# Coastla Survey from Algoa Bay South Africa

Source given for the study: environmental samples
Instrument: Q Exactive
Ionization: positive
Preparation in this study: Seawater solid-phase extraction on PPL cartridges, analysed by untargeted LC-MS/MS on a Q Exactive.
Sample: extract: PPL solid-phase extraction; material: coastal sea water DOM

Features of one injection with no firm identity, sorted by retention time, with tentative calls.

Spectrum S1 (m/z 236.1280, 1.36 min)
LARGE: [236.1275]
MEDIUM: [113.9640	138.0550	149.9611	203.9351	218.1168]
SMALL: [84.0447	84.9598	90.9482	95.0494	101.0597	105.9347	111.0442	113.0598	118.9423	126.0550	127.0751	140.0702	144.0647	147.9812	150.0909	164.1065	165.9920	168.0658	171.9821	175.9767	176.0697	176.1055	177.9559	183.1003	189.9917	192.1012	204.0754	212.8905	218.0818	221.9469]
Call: The ion is C13H18NO3+. This scan alone may not settle the call.

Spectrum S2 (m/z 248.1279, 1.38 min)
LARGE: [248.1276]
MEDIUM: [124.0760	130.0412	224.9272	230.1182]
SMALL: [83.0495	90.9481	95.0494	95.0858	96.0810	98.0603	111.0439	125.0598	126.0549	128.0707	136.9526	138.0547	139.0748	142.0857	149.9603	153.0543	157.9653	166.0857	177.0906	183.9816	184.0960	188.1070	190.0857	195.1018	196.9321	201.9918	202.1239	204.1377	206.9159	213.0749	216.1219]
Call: Tentative composition C14H18NO3+. (p = 0.84).
Annotated peaks: 83.0495: C5H7O+ (loss of C9H11NO2); 95.0494: C6H7O+ (loss of C8H11NO2); 95.0858: C7H11+ (loss of C7H7NO3); 96.0810: C6H10N+ (loss of C8H8O3); 98.0603: C5H8NO+ (loss of C9H10O2); 111.0439: C6H7O2+ (loss of C8H11NO); 124.0760: C7H10NO+ (loss of C7H8O2); 125.0598: C7H9O2+ (loss of C7H9NO); 126.0549: C6H8NO2+ (loss of C8H10O); 128.0707: C6H10NO2+ (loss of C8H8O); 130.0412: C9H6O+•; 138.0547: C7H8NO2+ (loss of C7H10O); 139.0748: C8H11O2+ (loss of C6H7NO); 142.0857: C7H12NO2+ (loss of C7H6O); 153.0543: C8H9O3+ (loss of C6H9N); 166.0857: C9H12NO2+ (loss of C5H6O); 177.0906: C11H13O2+ (loss of C3H5NO); 188.1070: C12H14NO+ (loss of C2H4O2); 190.0857: C11H12NO2+ (loss of C3H6O); 195.1018: C11H15O3+ (loss of C3H3N); 204.1377: C13H18NO+ (loss of CO2); 230.1182: C14H16NO2+ (loss of H2O); 248.1276: C14H18NO3+ (precursor)

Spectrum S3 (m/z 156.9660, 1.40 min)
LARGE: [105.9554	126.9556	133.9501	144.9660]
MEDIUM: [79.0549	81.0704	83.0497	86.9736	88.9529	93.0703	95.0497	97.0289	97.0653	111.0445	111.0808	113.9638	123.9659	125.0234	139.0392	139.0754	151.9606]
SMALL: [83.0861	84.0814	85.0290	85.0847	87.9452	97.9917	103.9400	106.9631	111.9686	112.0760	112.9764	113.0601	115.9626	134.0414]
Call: Losses from the precursor: CH2O to 126.9556. No formula scored well. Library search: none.

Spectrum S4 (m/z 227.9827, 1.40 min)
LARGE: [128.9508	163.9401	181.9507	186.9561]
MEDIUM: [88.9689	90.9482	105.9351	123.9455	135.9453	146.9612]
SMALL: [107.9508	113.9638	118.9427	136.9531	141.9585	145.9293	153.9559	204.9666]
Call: Reads as inorganic or metal-containing ion. (p = 0.80)

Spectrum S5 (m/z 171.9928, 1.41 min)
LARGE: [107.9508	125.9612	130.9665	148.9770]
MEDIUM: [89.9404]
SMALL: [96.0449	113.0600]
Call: Reads as inorganic or metal-containing ion. (p = 0.80)

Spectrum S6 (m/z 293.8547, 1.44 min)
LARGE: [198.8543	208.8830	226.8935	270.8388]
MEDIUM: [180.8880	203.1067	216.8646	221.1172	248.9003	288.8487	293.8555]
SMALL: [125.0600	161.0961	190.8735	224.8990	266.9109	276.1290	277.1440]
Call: Reads as inorganic or metal-containing ion. (p = 0.80)

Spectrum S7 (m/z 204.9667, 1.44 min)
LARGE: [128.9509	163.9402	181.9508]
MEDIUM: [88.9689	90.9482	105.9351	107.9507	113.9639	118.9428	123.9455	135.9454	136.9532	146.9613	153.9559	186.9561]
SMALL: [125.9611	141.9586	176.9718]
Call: Reads as inorganic or metal-containing ion. (p = 0.80)

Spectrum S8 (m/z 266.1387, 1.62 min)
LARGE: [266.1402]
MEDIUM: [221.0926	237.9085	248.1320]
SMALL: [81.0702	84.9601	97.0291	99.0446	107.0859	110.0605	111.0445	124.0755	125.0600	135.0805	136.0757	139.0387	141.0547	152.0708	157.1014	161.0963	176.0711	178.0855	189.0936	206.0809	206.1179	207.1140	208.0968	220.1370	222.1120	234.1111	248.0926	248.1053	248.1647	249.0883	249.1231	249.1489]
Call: Tentative composition C14H20NO4+. Another ion of the same compound would help confirm this. (p = 0.79).
Annotated peaks: 81.0702: C6H9+ (loss of C8H11NO4); 97.0291: C5H5O2+ (loss of C9H15NO2); 99.0446: C5H7O2+ (loss of C9H13NO2); 107.0859: C8H11+ (loss of C6H9NO4); 110.0605: C6H8NO+ (loss of C8H12O3); 111.0445: C6H7O2+ (loss of C8H13NO2); 124.0755: C7H10NO+ (loss of C7H10O3); 125.0600: C7H9O2+ (loss of C7H11NO2); 136.0757: C8H10NO+ (loss of C6H10O3); 139.0387: C7H7O3+ (loss of C7H13NO); 141.0547: C7H9O3+ (loss of C7H11NO); 152.0708: C8H10NO2+ (loss of C6H10O2); 176.0711: C10H10NO2+ (loss of C4H10O2); 178.0855: C10H12NO2+ (loss of C4H8O2); 206.0809: C11H12NO3+ (loss of C3H8O); 206.1179: C12H16NO2+ (loss of C2H4O2); 208.0968: C11H14NO3+ (loss of C3H6O); 222.1120: C12H16NO3+ (loss of C2H4O); 248.1053: C14H16O4+•; 266.1402: C14H20NO4+ (precursor)

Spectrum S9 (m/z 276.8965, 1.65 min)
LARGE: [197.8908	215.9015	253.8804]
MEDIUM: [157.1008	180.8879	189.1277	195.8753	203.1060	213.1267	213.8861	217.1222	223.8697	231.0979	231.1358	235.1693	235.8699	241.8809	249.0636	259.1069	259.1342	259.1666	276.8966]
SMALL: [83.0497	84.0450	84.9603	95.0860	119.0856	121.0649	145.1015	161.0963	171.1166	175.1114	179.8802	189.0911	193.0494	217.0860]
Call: Reads as inorganic or metal-containing ion. (p = 0.80)

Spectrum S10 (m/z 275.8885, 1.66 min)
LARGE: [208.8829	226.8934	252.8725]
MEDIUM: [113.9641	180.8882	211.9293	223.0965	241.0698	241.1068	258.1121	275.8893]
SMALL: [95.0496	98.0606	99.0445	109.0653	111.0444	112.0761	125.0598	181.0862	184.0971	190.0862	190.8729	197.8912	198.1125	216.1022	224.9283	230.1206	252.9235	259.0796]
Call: Reads as inorganic or metal-containing ion. (p = 0.80)

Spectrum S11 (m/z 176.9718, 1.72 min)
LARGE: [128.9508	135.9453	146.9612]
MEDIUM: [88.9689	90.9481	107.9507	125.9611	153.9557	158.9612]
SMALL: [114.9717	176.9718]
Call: Reads as inorganic or metal-containing ion. (p = 0.80)

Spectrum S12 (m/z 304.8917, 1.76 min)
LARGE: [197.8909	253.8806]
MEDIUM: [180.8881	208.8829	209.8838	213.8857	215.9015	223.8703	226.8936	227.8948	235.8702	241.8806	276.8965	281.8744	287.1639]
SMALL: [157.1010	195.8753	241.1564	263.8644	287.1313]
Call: Reads as inorganic or metal-containing ion. (p = 0.80)

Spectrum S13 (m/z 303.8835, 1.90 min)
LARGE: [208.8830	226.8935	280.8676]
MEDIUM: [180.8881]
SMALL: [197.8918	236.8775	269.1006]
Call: Reads as inorganic or metal-containing ion. (p = 0.80)

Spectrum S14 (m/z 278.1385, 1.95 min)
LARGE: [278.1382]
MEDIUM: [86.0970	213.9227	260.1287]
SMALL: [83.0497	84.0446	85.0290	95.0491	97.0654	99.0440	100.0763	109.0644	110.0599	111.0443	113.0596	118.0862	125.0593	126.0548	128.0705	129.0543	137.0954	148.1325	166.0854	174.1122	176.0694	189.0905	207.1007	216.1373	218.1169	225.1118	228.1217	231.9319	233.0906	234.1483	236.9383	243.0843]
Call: The ion is C15H20NO4+. (p = 0.99).
Annotated peaks: 83.0497: C5H7O+ (loss of C10H13NO3); 84.0446: C4H6NO+ (loss of C11H14O3); 85.0290: C4H5O2+ (loss of C11H15NO2); 86.0970: C5H12N+ (loss of C10H8O4); 95.0491: C6H7O+ (loss of C9H13NO3); 97.0654: C6H9O+ (loss of C9H11NO3); 99.0440: C5H7O2+ (loss of C10H13NO2); 100.0763: C5H10NO+ (loss of C10H10O3); 109.0644: C7H9O+ (loss of C8H11NO3); 110.0599: C6H8NO+ (loss of C9H12O3); 111.0443: C6H7O2+ (loss of C9H13NO2); 113.0596: C6H9O2+ (loss of C9H11NO2); 118.0862: C5H12NO2+ (loss of C10H8O2); 125.0593: C7H9O2+ (loss of C8H11NO2); 126.0548: C6H8NO2+ (loss of C9H12O2); 128.0705: C6H10NO2+ (loss of C9H10O2); 129.0543: C6H9O3+ (loss of C9H11NO); 137.0954: C9H13O+ (loss of C6H7NO3); 174.1122: C8H16NO3+ (loss of C7H4O); 189.0905: C12H13O2+ (loss of C3H7NO2); 218.1169: C13H16NO2+ (loss of C2H4O2); 225.1118: C12H17O4+ (loss of C3H3N); 234.1483: C14H20NO2+ (loss of CO2); 260.1287: C15H18NO3+ (loss of H2O); 278.1382: C15H20NO4+ (precursor)

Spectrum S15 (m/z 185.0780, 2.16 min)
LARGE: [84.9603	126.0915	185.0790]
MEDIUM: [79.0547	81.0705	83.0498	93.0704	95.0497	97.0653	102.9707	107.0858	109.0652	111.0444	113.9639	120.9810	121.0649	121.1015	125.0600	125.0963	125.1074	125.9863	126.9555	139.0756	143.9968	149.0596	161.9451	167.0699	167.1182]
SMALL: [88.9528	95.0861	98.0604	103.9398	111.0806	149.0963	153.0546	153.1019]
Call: Low-mass fragments fit 111.0444 C6H7O2+. No formula scored well. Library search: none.

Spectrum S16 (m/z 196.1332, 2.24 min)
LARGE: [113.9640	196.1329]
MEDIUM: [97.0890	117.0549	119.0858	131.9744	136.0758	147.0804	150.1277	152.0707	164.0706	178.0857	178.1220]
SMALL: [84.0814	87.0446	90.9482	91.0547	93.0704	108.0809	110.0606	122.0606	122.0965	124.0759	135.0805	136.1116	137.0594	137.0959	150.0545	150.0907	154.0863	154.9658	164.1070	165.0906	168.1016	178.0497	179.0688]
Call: Tentative composition C11H18NO2+.
